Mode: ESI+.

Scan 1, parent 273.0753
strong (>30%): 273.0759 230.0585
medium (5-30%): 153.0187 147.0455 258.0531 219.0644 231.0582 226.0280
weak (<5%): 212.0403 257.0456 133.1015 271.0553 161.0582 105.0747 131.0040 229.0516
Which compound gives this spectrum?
Tentative composition C15H13O5+. tR 6.4 min.

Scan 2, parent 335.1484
strong (>30%): 219.0652 [C12H11O4+ loss of C6H12O2]
medium (5-30%): 161.0609 220.0690 215.0344 233.0811 [C13H13O4+ loss of C5H10O2]
weak (<5%): 162.0617 163.0392 [C9H7O3+ loss of C9H16O3] 189.0561
Identity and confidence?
Tentative composition C18H23O6+. Another ion of the same compound would help confirm this. (p = 0.81). tR 6.4 min.

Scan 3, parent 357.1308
strong (>30%): 203.0332 [C11H7O4+ loss of C7H15NaO2]
medium (5-30%): 215.0341 [C12H7O4+ loss of C6H15NaO2] 147.0430 204.0386 357.1320 [C18H22NaO6+ (precursor)] 159.0446 [C10H7O2+ loss of C8H15NaO4] 107.0857 [C8H11+] 175.0394 [C10H7O3+ loss of C8H15NaO3] 131.0481
weak (<5%): 163.0375 [C7H8NaO3+ loss of C11H14O3]
Identity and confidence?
Tentative composition C18H22NaO6+. (p = 0.84). tR 6.4 min.

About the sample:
Source given for the study: food metagenome
Mass spectrometer: maXis
Material: mold of outer skin of polluted orange
Method: dilution 1x
Extract: ethanol
Project: GFOP - Food - Plate16 fruit/veg
Tags: Global FoodOmics, GFOP, food, fruit, vegetable, metabolome
